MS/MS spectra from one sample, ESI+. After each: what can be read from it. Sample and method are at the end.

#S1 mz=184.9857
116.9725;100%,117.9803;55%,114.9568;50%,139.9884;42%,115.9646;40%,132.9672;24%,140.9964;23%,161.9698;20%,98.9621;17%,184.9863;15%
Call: Likely inorganic or metal-containing ion. Elutes at 5.2 min.

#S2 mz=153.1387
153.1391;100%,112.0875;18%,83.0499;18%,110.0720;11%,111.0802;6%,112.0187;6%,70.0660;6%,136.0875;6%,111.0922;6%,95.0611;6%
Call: Tentative composition C9H17N2+. This scan alone may not settle the call. Elutes at 5.3 min.

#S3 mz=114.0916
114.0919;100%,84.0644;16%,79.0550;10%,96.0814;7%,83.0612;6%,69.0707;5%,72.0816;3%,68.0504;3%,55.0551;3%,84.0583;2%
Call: The ion is C6H12NO+. Elutes at 5.3 min.
Peak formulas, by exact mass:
55.0551 = C4H7+ (loss of C2H5NO)
68.0504 = C4H6N+ (loss of C2H6O)
69.0707 = C5H9+ (loss of CH3NO)
72.0816 = C4H10N+ (loss of C2H2O)
79.0550 = C6H7+ (loss of H2O + NH3)
96.0814 = C6H10N+ (loss of H2O)
114.0919 = precursor

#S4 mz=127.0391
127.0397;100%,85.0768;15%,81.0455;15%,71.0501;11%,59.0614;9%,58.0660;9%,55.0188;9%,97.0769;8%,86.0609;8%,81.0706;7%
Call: By mass alone: 81.0455 C4H5N2+, 71.0501 C4H7O+, 55.0188 C3H3O+. No formula scored well. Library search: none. Elutes at 5.3 min.

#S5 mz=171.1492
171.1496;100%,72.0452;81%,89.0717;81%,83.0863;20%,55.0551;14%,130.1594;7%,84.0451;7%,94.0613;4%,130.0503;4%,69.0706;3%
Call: [M+H]+ of C9H18N2O; best candidate, uncertain: 3-Cyclohexyl-1,1-dimethylurea, CN(C)C(=O)NC1CCCCC1. Elutes at 5.4 min.
Peak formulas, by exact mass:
55.0551 = C4H7+ (loss of C5H12N2O)
72.0452 = C3H6NO+ (loss of C6H13N)
83.0863 = C6H11+ (loss of C3H8N2O)
84.0451 = C4H6NO+ (loss of C5H13N)
89.0717 = C3H9N2O+ (loss of C6H10)
171.1496 = precursor
Possible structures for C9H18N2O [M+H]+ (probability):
3-Cyclohexyl-1,1-dimethylurea, CN(C)C(=O)NC1CCCCC1 0.52
other 0.48

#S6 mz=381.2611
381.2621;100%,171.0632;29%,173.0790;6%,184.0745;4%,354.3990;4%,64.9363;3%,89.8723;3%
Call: Tentative composition C20H38NaO5+. Elutes at 5.4 min.
Peak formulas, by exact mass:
171.0632 = C6H12NaO4+
173.0790 = C6H14NaO4+
381.2621 = precursor

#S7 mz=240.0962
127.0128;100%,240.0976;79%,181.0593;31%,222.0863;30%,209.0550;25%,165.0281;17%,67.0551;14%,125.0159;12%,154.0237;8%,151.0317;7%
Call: Tentative composition C13H17ClNO+. The selected precursor is its M+2 isotope peak. Elutes at 5.4 min.

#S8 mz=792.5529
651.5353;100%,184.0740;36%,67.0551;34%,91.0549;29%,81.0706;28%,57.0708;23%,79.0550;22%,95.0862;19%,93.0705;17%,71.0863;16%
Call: Tentative composition C45H79NO8P+. Likely class: Glycerophospholipids. Elutes at 5.4 min.
Peak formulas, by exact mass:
57.0708 = C4H9+
67.0551 = C5H7+
71.0863 = C5H11+
79.0550 = C6H7+
81.0706 = C6H9+
91.0549 = C7H7+
93.0705 = C7H9+
95.0862 = C7H11+
184.0740 = C5H15NO4P+

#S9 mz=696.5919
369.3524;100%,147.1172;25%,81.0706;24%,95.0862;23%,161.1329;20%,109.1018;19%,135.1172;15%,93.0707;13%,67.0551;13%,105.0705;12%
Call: C45H78NO4+; most likely C45H74O4 as [M+NH4]+. No structure assigned. Likely class: Steroids and steroid derivatives. Elutes at 5.4 min.
Peak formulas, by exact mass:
67.0551 = C5H7+
81.0706 = C6H9+
93.0707 = C7H9+
95.0862 = C7H11+
105.0705 = C8H9+
109.1018 = C8H13+
135.1172 = C10H15+
147.1172 = C11H15+
161.1329 = C12H17+
369.3524 = C27H45+

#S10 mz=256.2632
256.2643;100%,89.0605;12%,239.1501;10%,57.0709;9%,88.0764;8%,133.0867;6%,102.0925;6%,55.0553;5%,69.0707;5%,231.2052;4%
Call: The ion is C16H34NO+. Elutes at 5.4 min.

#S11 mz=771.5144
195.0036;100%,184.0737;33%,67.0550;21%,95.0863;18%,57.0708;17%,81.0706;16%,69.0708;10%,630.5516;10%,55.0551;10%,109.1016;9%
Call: By mass alone: 109.1016 C8H13+, 95.0863 C7H11+, 81.0706 C6H9+, 69.0708 C5H9+, 67.0550 C5H7+, 57.0708 C4H9+, 55.0551 C4H7+. No formula scored well. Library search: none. Elutes at 5.4 min.

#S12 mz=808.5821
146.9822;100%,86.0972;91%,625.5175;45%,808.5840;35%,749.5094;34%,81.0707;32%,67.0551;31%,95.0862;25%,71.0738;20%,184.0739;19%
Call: C44H84NNaO8P+; most likely C44H84NO8P as [M+Na]+. No structure assigned. Likely class: Glycerophospholipids. Elutes at 5.5 min.
Peak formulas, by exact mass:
67.0551 = C5H7+
81.0707 = C6H9+
86.0972 = C5H12N+
95.0862 = C7H11+
146.9822 = C2H5NaO4P+
808.5840 = precursor

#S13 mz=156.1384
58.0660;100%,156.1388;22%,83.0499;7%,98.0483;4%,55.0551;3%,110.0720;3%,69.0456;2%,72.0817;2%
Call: [M+H]+ of C9H17NO, probably Triacetonamine, CC1(C)CC(=O)CC(C)(C)N1. Likely class: Piperidines. Elutes at 5.5 min.
Peak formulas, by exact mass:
58.0660 = C3H8N+ (loss of C6H10O)
83.0499 = C5H7O+ (loss of C4H11N)
156.1388 = precursor
Possible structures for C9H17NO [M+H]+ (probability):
Triacetonamine, CC1(C)CC(=O)CC(C)(C)N1 0.86
other 0.14

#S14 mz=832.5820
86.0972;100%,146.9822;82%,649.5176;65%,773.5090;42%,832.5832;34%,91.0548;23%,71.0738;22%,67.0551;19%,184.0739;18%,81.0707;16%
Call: C46H84NNaO8P+; most likely C46H84NO8P as [M+Na]+. No structure assigned. Likely class: Glycerophospholipids. Elutes at 5.5 min.
Peak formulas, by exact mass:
67.0551 = C5H7+
81.0707 = C6H9+
86.0972 = C5H12N+
91.0548 = C7H7+
146.9822 = C2H5NaO4P+
832.5832 = precursor

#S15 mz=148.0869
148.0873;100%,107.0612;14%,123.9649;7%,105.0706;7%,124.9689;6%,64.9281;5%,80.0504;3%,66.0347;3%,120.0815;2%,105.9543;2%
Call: The ion is C8H10N3+. Elutes at 5.5 min.

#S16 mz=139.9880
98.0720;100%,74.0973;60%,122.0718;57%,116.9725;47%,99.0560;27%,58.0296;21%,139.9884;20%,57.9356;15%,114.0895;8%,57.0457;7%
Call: No formula scored well. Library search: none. Elutes at 5.5 min.

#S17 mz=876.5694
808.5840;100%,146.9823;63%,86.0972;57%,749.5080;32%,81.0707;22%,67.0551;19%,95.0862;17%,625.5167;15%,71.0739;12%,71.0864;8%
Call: By mass alone: 95.0862 C7H11+, 86.0972 C5H12N+, 81.0707 C6H9+, 71.0864 C5H11+, 67.0551 C5H7+. No formula scored well. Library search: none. Elutes at 5.6 min.

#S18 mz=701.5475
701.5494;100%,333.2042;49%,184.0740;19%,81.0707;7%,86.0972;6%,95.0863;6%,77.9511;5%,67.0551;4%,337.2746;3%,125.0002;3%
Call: By mass alone: 95.0863 C7H11+, 86.0972 C5H12N+, 81.0707 C6H9+, 67.0551 C5H7+. No formula scored well. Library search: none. Elutes at 5.6 min.

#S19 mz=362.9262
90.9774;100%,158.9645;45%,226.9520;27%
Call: Likely inorganic or metal-containing ion. Elutes at 5.6 min.

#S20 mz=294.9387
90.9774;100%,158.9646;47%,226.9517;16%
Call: Likely inorganic or metal-containing ion. Elutes at 5.6 min.

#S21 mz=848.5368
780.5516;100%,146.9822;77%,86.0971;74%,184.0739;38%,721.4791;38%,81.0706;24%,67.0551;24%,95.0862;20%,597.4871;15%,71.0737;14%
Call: By mass alone: 95.0862 C7H11+, 86.0971 C5H12N+, 81.0706 C6H9+, 67.0551 C5H7+. No formula scored well. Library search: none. Elutes at 5.6 min.

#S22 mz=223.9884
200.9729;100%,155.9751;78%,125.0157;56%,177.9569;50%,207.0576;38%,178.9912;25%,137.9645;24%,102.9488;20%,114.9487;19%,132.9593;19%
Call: Likely inorganic or metal-containing ion. Elutes at 5.6 min.

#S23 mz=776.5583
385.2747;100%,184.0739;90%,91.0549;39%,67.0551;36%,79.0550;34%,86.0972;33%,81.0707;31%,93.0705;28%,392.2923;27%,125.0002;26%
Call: Tentative composition C45H79NO7P+. Likely class: Glycerophospholipids. Elutes at 5.6 min.
Peak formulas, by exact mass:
67.0551 = C5H7+
79.0550 = C6H7+
81.0707 = C6H9+
86.0972 = C5H12N+
91.0549 = C7H7+
93.0705 = C7H9+
125.0002 = C2H6O4P+
184.0739 = C5H15NO4P+

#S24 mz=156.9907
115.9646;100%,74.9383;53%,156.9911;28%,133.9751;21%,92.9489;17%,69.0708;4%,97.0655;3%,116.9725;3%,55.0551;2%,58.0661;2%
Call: Likely inorganic or metal-containing ion. Elutes at 5.6 min.

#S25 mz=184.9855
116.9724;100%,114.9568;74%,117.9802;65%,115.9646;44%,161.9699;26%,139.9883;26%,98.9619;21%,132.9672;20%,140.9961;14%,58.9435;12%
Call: Likely inorganic or metal-containing ion. Elutes at 5.6 min.

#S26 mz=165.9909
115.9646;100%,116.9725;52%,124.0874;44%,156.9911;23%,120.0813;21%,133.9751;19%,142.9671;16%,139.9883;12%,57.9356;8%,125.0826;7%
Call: Likely inorganic or metal-containing ion. Elutes at 5.6 min.

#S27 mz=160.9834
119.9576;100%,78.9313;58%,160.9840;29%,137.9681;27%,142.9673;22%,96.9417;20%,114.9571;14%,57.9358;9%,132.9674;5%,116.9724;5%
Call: Likely inorganic or metal-containing ion. Elutes at 5.6 min.

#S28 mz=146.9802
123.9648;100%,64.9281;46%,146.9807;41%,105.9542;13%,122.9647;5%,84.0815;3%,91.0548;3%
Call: Likely inorganic or metal-containing ion. Elutes at 5.7 min.

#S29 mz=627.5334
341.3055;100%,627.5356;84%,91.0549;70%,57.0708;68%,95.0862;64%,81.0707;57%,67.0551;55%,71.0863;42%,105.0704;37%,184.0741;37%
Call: By mass alone: 105.0704 C8H9+, 95.0862 C7H11+, 91.0549 C7H7+, 81.0707 C6H9+, 71.0863 C5H11+, 67.0551 C5H7+, 57.0708 C4H9+. Possible markers: 91.0549 (benzyl or tropylium). No formula scored well. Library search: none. Elutes at 5.7 min.

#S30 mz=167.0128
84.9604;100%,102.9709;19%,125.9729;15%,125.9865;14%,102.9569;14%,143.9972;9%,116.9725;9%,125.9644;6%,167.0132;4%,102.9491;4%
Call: Likely inorganic or metal-containing ion. Elutes at 5.7 min.

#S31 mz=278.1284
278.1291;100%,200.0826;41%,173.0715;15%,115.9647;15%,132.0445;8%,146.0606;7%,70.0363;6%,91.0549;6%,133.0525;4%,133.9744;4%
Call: [M+H]+ of C17H15N3O, probably Coelenteramine, Nc1ncc(-c2ccc(O)cc2)nc1Cc1ccccc1. Likely class: Phenols. Elutes at 5.7 min.
Peak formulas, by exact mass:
91.0549 = C7H7+ benzyl/tropylium
132.0445 = C8H6NO+ (loss of C9H10N2)
133.0525 = C8H7NO+•
146.0606 = C9H8NO+ (loss of C8H8N2)
173.0715 = C10H9N2O+ (loss of C7H7N)
200.0826 = C11H10N3O+ (*Cc1nc(-c2ccc(O)cc2)cnc1N)
278.1291 = precursor
Possible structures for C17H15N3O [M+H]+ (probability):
Coelenteramine, Nc1ncc(-c2ccc(O)cc2)nc1Cc1ccccc1 0.86
other 0.14

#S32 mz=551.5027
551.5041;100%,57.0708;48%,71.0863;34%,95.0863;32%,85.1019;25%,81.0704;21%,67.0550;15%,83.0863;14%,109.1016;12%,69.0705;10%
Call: By mass alone: 109.1016 C8H13+, 95.0863 C7H11+, 85.1019 C6H13+, 83.0863 C6H11+, 81.0704 C6H9+, 71.0863 C5H11+, 69.0705 C5H9+, 67.0550 C5H7+, 57.0708 C4H9+. No formula scored well. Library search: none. Elutes at 5.7 min.

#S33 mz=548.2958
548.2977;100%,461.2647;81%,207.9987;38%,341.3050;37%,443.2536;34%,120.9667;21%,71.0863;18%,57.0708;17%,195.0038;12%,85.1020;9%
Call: The ion is C24H48NNaO9P+. Elutes at 5.7 min.

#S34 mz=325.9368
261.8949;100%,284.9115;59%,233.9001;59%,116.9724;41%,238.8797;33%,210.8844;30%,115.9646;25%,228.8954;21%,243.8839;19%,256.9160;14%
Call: Likely inorganic or metal-containing ion. Elutes at 5.8 min.

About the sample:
Organism: Mus musculus
Instrument: Q Exactive Plus
Preparation in this study: Two-step extraction (water/methanol then dichloromethane/methanol) after bead homogenization, combined and resuspended in 1:1 methanol:water; Vanquish UHPLC, Kinetex C8 column, 7.5 min gradient, Q Exactive Plus, positive mode ddMS2.
Sample metadata: treatment: influenza A virus infection; latitude and longitude as deposited: 35.19 N, 97.44 W; extract: methanol-water then dichloromethane-methanol; health: influenza; material: plasma; method: C8 reverse phase, positive polarity, ddMS2, Q Exactive Plus
Data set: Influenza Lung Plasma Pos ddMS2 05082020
